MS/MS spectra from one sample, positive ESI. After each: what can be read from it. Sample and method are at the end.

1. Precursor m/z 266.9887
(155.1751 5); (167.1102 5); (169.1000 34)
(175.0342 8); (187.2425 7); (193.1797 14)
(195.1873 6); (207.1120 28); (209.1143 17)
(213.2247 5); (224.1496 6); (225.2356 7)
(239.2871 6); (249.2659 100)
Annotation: Reads as inorganic or metal-containing ion. This scan alone may not settle the call. RT = 53.0 min

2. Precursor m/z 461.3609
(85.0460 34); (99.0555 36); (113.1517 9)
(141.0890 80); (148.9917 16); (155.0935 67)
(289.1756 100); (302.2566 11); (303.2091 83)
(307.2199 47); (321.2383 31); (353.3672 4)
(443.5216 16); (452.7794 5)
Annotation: Tentative composition C29H49O4+. This scan alone may not settle the call. Some main peaks are unassigned, so the spectrum may be mixed. RT = 53.0 min

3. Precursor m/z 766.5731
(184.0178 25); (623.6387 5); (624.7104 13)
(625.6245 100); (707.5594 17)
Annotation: Tentative composition C44H81NO7P+. Some main peaks are unassigned, so the spectrum may be mixed. RT = 53.1 min

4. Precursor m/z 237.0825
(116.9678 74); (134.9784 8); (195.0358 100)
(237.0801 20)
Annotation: Probably not a sample metabolite as such: calcium adduct ion, CaC8H21O3S+. RT = 53.2 min

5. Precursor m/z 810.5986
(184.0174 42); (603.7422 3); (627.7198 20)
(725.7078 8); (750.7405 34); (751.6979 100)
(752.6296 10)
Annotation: Tentative composition C46H85NO8P+. Some main peaks are unassigned, so the spectrum may be mixed. RT = 53.4 min

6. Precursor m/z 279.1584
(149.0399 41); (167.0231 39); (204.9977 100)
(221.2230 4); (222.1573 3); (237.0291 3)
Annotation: Ion formula C16H23O4+; adduct and structure open. This scan alone may not settle the call. Some main peaks are unassigned, so the spectrum may be mixed. RT = 53.4 min

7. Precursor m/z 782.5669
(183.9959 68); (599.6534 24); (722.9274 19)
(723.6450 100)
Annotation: Tentative composition C44H81NO8P+. Some main peaks are unassigned, so the spectrum may be mixed. RT = 53.5 min

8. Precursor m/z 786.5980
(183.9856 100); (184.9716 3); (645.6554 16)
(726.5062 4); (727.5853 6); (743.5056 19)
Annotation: Tentative composition C44H85NO8P+. Some main peaks are unassigned, so the spectrum may be mixed. RT = 53.5 min

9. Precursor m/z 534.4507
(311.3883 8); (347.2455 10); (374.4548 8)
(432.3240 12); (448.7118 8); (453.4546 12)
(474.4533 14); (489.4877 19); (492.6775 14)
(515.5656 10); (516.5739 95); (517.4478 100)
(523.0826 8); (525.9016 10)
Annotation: Tentative composition C33H60NO4+. RT = 53.7 min

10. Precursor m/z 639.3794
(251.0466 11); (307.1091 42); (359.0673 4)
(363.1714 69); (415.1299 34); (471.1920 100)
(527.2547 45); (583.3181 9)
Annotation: Tentative formulas, best first: C38H56O6P+, score 0.34. RT = 53.8 min

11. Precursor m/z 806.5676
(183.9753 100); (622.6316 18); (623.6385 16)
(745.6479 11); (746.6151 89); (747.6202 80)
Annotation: Tentative composition C46H81NO8P+. Some main peaks are unassigned, so the spectrum may be mixed. RT = 54.0 min

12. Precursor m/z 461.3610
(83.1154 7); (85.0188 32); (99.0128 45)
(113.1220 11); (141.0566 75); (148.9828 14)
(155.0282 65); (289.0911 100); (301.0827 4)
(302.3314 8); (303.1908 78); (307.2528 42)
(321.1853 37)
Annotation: Ion formula C29H49O4+; adduct and structure open. This scan alone may not settle the call. Some main peaks are unassigned, so the spectrum may be mixed. RT = 54.1 min

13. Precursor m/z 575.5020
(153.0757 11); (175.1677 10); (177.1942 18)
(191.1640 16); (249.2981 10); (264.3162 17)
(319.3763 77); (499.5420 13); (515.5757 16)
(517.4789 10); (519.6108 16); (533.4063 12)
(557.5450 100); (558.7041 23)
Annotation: Ion formula C37H67O4+; adduct and structure open. This scan alone may not settle the call. RT = 54.1 min

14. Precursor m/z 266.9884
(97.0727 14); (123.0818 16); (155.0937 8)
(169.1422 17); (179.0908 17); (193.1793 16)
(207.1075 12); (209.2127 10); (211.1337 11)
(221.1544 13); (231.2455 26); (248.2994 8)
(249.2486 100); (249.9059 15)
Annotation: Reads as inorganic or metal-containing ion. This scan alone may not settle the call. RT = 54.1 min

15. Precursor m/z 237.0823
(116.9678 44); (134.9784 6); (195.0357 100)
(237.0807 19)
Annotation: Probably not a sample metabolite as such: calcium adduct ion, CaC8H21O3S+. RT = 54.2 min

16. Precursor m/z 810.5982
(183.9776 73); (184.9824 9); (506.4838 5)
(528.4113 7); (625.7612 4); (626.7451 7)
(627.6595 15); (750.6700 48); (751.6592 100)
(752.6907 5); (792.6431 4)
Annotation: Tentative composition C46H85NO8P+. Some main peaks are unassigned, so the spectrum may be mixed. RT = 54.4 min

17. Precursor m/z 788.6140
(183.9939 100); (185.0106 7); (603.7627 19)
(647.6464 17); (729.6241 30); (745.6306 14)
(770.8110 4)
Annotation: Probably PC 36:1, C44H86NO8P, as [M+H]+. RT = 54.8 min

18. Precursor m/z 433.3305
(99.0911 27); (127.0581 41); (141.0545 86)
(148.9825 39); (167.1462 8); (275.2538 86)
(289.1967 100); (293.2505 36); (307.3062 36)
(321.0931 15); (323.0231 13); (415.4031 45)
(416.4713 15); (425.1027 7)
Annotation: Low-mass fragments fit 141.0545 C7H9O3+, 99.0911 C5H11N2+. RT = 54.8 min

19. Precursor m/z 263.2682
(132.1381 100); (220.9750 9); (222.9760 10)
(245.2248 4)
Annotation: Tentative composition C14H35N2O2+. RT = 54.9 min.
Peak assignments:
  132.1381 C7H18NO+

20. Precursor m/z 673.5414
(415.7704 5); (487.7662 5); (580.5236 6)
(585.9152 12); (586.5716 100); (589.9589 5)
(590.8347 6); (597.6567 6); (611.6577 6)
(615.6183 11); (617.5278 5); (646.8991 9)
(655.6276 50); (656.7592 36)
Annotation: Reads as inorganic or metal-containing ion. RT = 55.0 min

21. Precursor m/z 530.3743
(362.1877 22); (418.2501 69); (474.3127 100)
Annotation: Precursor loses C4H8 to 474.3127. Tentative formulas, best first: C32H53NO3P+, score 0.23. RT = 55.1 min

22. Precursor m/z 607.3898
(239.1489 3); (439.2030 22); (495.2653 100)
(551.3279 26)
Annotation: C38H56O4P+; most likely C38H55O4P as [M+H]+. No structure assigned. RT = 55.1 min.
Candidates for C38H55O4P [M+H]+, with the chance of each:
  0.16 CC(C)(C)c1ccc(OP(=O)(Oc2ccc(C(C)(C)C)cc2C(C)(C)C)Oc2ccc(C(C)(C)C)cc2C(C)(C)C)cc1 (in silico)
  0.04 (2-tert-butylphenyl) bis(2,4-ditert-butylphenyl) phosphate, CC(C)(C)c1ccc(OP(=O)(Oc2ccccc2C(C)(C)C)Oc2ccc(C(C)(C)C)cc2C(C)(C)C)c(C(C)(C)C)c1
  0.80 not listed
Peak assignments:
  439.2030 C26H32O4P+
  495.2653 C30H40O4P+
  551.3279 C34H48O4P+ (loss of C4H8)

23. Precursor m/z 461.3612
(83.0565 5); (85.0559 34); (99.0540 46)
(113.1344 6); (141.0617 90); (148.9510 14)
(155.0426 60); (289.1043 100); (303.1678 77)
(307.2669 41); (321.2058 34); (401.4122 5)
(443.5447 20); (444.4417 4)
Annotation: Tentative composition C29H49O4+. This scan alone may not settle the call. Some main peaks are unassigned, so the spectrum may be mixed. RT = 55.2 min

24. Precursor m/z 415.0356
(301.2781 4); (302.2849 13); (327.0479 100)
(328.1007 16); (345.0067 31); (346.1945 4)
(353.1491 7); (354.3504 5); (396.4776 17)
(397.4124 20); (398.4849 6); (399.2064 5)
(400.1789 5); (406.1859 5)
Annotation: Reads as inorganic or metal-containing ion. This scan alone may not settle the call. RT = 55.4 min

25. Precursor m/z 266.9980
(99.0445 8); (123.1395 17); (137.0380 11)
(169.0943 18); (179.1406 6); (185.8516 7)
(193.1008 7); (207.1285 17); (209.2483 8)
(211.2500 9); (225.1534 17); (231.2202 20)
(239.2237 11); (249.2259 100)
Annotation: Not annotated. RT = 55.4 min

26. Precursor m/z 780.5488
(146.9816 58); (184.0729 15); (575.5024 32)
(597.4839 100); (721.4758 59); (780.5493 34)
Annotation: C42H80NNaO8P+; most likely C42H80NO8P as [M+Na]+. No structure assigned. Class: Glycerophospholipids. RT = 55.4 min.
Peak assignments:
  146.9816 C2H5NaO4P+
  721.4758 C39H71NaO8P+ (loss of C3H9N)
  780.5493 C42H80NNaO8P+ (precursor)

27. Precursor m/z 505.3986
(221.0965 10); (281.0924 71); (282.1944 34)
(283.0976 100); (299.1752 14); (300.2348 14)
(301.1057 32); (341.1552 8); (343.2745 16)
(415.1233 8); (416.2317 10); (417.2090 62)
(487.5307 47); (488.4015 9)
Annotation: Reads as siloxane background ion. This scan alone may not settle the call. RT = 55.6 min

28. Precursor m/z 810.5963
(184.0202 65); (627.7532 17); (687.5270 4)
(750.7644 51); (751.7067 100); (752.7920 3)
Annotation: Tentative composition C46H85NO8P+. Some main peaks are unassigned, so the spectrum may be mixed. RT = 55.7 min

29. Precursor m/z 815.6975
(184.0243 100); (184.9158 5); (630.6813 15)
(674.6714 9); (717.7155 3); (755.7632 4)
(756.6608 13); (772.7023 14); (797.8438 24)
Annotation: Ion formula C47H96N2O6P+; adduct and structure open. RT = 55.8 min

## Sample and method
Species: Papio anubis
MS platform: LTQ Orbitrap Velos (Thermo Scientific)
Material: fetal cardiac tissue
Dataset: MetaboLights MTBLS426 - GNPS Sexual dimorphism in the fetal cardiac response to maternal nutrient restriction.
Tags: Papio anubis
Accession: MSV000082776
